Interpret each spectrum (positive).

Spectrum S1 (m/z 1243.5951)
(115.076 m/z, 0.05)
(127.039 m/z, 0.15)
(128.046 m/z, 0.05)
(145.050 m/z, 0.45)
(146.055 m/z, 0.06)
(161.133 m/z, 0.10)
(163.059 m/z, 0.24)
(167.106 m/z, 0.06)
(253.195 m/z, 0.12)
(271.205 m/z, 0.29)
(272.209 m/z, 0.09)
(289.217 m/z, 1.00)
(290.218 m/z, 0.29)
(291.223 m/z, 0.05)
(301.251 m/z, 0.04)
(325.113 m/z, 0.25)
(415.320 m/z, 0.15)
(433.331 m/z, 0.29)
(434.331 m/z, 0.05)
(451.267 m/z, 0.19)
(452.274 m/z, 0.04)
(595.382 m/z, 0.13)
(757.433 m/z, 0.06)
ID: Fragment formulas: 433.331 C27H45O4+, 289.217 C19H29O2+, 145.050 C6H9O4+. Tentatively CC1CCC2(OC1)OC1CC3C4CCC5CC(OC6OC(CO)C(O)C(OC7OC(CO)C(OC8OC(CO)C(O)C(OC9OC(CO)C(O)C(O)C9O)C8OC8OC(CO)C(O)C(O)C8O)C(O)C7O)C6O)C(O)CC5(C)C4CCC3(C)C1C2C or a related isomer (C57H94O29, [M+H]+). Likely class: Steroids and steroid derivatives. Estimated probability 0.52. It comes off at 3.1 min.

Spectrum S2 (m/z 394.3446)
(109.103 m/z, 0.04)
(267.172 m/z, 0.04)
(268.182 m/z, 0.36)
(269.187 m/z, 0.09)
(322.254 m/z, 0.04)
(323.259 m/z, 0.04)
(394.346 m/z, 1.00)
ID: Ion formula probably C28H44N+. This scan alone may not settle the call. It comes off at 9.2 min.

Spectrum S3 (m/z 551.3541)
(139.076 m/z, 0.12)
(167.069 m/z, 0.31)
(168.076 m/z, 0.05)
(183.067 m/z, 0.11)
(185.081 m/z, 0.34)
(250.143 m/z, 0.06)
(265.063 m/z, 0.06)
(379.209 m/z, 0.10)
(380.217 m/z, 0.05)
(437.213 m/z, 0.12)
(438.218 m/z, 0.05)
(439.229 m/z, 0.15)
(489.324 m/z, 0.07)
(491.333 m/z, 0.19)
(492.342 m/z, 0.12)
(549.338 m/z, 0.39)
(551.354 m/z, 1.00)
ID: Losses from the precursor: C2H4O2 to 491.333. Fragment formulas: 439.229 C21H36NaO8+, 185.081 C9H13O4+. C29H52NaO8+; most likely C29H52O8 as [M+Na]+. No structure assigned. Estimated probability 0.84. It comes off at 8.1 min.

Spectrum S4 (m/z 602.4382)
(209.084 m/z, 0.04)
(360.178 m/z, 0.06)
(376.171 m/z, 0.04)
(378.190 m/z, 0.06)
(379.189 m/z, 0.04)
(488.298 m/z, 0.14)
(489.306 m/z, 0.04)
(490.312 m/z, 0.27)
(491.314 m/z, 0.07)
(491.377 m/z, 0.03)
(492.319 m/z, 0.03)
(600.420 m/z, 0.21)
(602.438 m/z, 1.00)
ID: Formula candidates: C36H60NO6+ (80% of fragment height). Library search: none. It comes off at 8.9 min.

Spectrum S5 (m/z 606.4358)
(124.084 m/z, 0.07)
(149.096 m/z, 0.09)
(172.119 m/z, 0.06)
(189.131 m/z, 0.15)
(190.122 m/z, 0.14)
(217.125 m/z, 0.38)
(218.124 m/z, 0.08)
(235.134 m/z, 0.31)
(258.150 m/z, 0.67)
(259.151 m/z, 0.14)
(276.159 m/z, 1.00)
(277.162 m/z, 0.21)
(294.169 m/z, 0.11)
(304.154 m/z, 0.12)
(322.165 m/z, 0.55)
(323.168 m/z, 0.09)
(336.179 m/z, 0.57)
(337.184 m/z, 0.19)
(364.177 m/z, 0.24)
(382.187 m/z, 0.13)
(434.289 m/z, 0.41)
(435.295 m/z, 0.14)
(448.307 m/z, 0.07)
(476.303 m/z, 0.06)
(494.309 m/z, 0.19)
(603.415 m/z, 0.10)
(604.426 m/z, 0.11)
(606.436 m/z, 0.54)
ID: Formula candidates: C35H60NO7+ (90% of fragment height). Assuming C35H60NO7+: fragments: 434.289 C25H40NO5+, 336.179 C18H26NO5+, 322.165 C17H24NO5+, 276.159 C16H22NO3+, 258.150 C16H20NO2+, 235.134 C14H19O3+. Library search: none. It comes off at 8.6 min.

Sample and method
The study covers: Blanks, Standards, Soil
Preparation in this study: Extraction in 2:2:1 ethyl acetate:methanol:water, resuspended in 9:1 methanol:water with glycocholic acid; Agilent 1290 UHPLC C18 Kinetex column, Maxis QTOF, positive ESI, data-dependent MS/MS.
Material: soil
Dataset: 3D Nightshades Soils, Blanks, Standards
